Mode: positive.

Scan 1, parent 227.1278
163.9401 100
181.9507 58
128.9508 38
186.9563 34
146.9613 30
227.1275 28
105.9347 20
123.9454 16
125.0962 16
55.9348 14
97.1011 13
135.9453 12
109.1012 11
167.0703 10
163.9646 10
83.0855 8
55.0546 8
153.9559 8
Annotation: Reads as inorganic or metal-containing ion. RT 221 s.

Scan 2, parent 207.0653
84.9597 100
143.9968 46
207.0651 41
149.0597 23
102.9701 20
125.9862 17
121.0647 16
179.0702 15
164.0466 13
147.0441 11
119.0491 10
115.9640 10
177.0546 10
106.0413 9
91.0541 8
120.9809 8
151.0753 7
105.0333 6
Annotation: Ion formula probably C11H11O4+. Much of the strong signal is not assigned to this ion. RT 220 s.

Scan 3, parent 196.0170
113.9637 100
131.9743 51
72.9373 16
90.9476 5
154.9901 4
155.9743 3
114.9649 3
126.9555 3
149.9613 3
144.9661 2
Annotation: Reads as inorganic or metal-containing ion. RT 198 s.

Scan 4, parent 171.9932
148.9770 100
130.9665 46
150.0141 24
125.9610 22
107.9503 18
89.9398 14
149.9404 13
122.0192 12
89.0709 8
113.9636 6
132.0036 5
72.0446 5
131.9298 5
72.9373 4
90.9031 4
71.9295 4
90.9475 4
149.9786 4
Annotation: Reads as inorganic or metal-containing ion. RT 205 s.

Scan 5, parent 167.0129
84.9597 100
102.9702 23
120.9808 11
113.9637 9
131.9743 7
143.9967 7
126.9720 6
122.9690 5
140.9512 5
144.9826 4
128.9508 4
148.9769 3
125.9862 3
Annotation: Reads as inorganic or metal-containing ion. RT 211 s.

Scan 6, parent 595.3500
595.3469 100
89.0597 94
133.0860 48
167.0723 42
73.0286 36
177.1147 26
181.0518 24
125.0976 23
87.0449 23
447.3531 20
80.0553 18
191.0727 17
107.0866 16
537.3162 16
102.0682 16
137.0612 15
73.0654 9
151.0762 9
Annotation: Fragments with one fitting formula: 107.0866 C8H11+, 89.0597 C4H9O2+, 87.0449 C4H7O2+, 73.0286 C3H5O2+. Commonly read as 89.0597 (polyethylene glycol unit), though other structures fit. RT 222 s.

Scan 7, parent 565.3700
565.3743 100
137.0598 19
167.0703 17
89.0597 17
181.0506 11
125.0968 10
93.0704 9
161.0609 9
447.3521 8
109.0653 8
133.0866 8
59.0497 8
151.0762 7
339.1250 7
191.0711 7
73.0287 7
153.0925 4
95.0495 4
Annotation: Tentative formulas, best first: C27H53N2O10+ (95% of fragment height). Fragments with one fitting formula: 93.0704 C7H9+, 89.0597 C4H9O2+, 73.0287 C3H5O2+, 59.0497 C3H7O+. Commonly read as 89.0597 (polyethylene glycol unit), though other structures fit. RT 220 s.

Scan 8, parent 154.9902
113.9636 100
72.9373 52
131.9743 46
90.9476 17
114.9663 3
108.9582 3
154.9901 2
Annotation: Reads as inorganic or metal-containing ion. RT 214 s.

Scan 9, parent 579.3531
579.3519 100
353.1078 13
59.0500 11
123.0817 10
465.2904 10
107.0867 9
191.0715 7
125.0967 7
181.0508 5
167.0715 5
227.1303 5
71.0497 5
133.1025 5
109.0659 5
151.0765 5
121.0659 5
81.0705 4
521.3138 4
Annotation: Ion formula probably C32H51O9+. This ion alone may not settle the call. RT 216 s.
Peak formulas, by exact mass: 59.0500 = C3H7O+; 71.0497 = C4H7O+; 81.0705 = C6H9+; 107.0867 = C8H11+; 109.0659 = C7H9O+; 121.0659 = C8H9O+; 133.1025 = C10H13+; 151.0765 = C9H11O2+; 167.0715 = C9H11O3+; 181.0508 = C9H9O4+; 191.0715 = C11H11O3+; 521.3138 = C29H45O8+ (loss of C3H6O); 579.3519 = precursor

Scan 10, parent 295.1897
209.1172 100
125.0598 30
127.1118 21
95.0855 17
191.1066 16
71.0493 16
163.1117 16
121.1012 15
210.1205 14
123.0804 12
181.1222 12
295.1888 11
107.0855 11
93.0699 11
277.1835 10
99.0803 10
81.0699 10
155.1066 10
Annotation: C17H27O4+; most likely C17H26O4 as [M+H]+. No structure assigned. RT 207 s.
Peak formulas, by exact mass: 71.0493 = C4H7O+; 81.0699 = C6H9+; 93.0699 = C7H9+; 95.0855 = C7H11+; 99.0803 = C6H11O+ (loss of C11H16O3); 107.0855 = C8H11+ (loss of C9H16O4); 121.1012 = C9H13+ (loss of C8H14O4); 125.0598 = C7H9O2+ (loss of C10H18O2); 127.1118 = C8H15O+ (loss of C9H12O3); 155.1066 = C9H15O2+ (loss of C8H12O2); 163.1117 = C11H15O+ (loss of C6H12O3); 181.1222 = C11H17O2+ (loss of C6H10O2); 191.1066 = C12H15O2+ (loss of C5H12O2); 209.1172 = C12H17O3+ (loss of C5H10O); 295.1888 = precursor

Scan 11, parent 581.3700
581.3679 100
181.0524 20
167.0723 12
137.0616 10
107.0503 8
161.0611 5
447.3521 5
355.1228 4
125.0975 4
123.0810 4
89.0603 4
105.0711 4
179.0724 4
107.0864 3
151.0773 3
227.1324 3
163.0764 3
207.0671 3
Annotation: Fragments with one fitting formula: 107.0864 C8H11+, 89.0603 C4H9O2+. Commonly read as 89.0603 (polyethylene glycol unit), though other structures fit. RT 197 s.

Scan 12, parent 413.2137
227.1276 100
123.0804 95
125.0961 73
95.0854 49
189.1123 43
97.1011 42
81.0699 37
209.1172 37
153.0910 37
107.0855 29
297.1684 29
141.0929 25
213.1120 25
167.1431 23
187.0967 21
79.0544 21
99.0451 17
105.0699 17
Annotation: Ion formula probably C21H33O8+. This ion alone may not settle the call. RT 221 s.
Peak formulas, by exact mass: 79.0544 = C6H7+; 81.0699 = C6H9+; 95.0854 = C7H11+; 97.1011 = C7H13+; 99.0451 = C5H7O2+; 105.0699 = C8H9+; 107.0855 = C8H11+; 153.0910 = C9H13O2+; 167.1431 = C11H19O+; 187.0967 = C9H15O4+; 189.1123 = C9H17O4+; 209.1172 = C12H17O3+; 213.1120 = C11H17O4+; 227.1276 = C12H19O4+ (loss of C9H14O4); 297.1684 = C16H25O5+ (loss of C5H8O3)

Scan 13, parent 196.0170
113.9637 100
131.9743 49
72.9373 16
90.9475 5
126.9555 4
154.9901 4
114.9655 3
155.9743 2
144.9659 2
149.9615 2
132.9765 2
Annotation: Reads as inorganic or metal-containing ion. RT 209 s.

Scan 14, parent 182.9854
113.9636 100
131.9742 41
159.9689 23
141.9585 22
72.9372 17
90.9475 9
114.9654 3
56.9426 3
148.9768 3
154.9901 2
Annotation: Reads as inorganic or metal-containing ion. RT 205 s.

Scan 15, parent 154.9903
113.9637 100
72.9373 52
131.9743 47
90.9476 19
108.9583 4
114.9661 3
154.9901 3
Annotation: Reads as inorganic or metal-containing ion. RT 204 s.

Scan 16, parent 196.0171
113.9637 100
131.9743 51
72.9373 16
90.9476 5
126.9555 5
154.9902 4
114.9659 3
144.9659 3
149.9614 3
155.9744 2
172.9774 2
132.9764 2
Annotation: Reads as inorganic or metal-containing ion. RT 220 s.

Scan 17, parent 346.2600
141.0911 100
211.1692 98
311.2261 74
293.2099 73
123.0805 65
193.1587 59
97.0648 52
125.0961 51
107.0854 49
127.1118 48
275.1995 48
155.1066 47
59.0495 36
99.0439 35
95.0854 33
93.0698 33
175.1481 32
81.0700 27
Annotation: C18H36NO5+; most likely C18H32O5 as [M+NH4]+. No structure assigned. A better scan would help confirm this. RT 201 s.
Peak formulas, by exact mass: 59.0495 = C3H7O+; 81.0700 = C6H9+; 93.0698 = C7H9+; 95.0854 = C7H11+; 97.0648 = C6H9O+; 99.0439 = C5H7O2+; 107.0854 = C8H11+; 127.1118 = C8H15O+; 141.0911 = C8H13O2+; 155.1066 = C9H15O2+ (loss of C9H21NO3); 175.1481 = C13H19+ (loss of C5H17NO5); 211.1692 = C13H23O2+ (loss of C5H13NO3); 275.1995 = C18H27O2+ (loss of H9NO3); 293.2099 = C18H29O3+ (loss of 2 H2O + NH3)

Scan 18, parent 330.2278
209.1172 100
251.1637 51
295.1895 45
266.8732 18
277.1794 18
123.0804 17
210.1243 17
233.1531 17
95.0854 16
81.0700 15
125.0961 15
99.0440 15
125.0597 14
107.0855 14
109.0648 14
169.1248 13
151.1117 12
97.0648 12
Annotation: C17H32NO5+; most likely C17H28O5 as [M+NH4]+. No structure assigned. RT 213 s.
Peak formulas, by exact mass: 81.0700 = C6H9+; 95.0854 = C7H11+; 97.0648 = C6H9O+; 99.0440 = C5H7O2+; 107.0855 = C8H11+; 109.0648 = C7H9O+; 125.0597 = C7H9O2+; 151.1117 = C10H15O+ (loss of C7H17NO4); 233.1531 = C15H21O2+ (loss of C2H11NO3); 251.1637 = C15H23O3+ (loss of C2H9NO2); 277.1794 = C17H25O3+ (loss of 2 H2O + NH3); 295.1895 = C17H27O4+ (loss of H2O + NH3)

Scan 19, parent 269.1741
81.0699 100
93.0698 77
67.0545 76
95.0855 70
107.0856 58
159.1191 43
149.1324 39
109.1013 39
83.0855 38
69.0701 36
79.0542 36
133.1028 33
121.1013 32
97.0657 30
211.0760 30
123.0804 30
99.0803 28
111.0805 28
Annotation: Tentative formulas, best first: C15H25O4+ (86% of fragment height). If C15H25O4+: assigned ions: 149.1324 C11H17+, 121.1013 C9H13+, 111.0805 C7H11O+, 109.1013 C8H13+, 107.0856 C8H11+, 99.0803 C6H11O+, 97.0657 C6H9O+, 95.0855 C7H11+, 93.0698 C7H9+, 83.0855 C6H11+, 81.0699 C6H9+, 79.0542 C6H7+, 69.0701 C5H9+, 67.0545 C5H7+. RT 202 s.

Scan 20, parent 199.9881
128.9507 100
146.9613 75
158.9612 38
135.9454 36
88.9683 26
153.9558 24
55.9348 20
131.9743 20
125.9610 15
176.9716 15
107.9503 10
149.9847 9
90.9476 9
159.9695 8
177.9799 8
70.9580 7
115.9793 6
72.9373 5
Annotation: Reads as inorganic or metal-containing ion. RT 220 s.

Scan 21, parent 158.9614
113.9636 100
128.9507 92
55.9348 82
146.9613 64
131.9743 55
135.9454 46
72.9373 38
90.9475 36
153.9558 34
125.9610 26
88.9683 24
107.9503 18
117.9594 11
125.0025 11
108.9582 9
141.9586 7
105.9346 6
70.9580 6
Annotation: Reads as inorganic or metal-containing ion. RT 209 s.

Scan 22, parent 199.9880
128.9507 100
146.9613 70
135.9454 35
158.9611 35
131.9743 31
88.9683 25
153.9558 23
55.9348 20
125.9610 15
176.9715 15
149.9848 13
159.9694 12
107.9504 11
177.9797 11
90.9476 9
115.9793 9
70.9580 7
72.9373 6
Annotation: Reads as inorganic or metal-containing ion. RT 199 s.

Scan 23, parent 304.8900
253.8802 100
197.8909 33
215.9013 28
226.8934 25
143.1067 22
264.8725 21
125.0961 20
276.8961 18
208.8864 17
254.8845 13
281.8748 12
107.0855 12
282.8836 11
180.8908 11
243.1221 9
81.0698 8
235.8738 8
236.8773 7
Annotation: Reads as inorganic or metal-containing ion. RT 216 s.

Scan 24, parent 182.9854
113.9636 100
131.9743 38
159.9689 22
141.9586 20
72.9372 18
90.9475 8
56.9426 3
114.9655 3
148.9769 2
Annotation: Reads as inorganic or metal-containing ion. RT 215 s.

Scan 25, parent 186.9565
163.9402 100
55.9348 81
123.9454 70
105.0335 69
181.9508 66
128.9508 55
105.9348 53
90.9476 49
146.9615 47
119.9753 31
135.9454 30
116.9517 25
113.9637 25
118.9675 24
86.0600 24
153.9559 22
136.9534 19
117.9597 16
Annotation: Reads as inorganic or metal-containing ion. RT 220 s.

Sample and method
Source: Homo sapiens
Mass spectrometer: Q Exactive
Preparation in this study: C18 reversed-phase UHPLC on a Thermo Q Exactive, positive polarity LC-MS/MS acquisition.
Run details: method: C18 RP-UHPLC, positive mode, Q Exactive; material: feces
Title: ONR HumanStudy
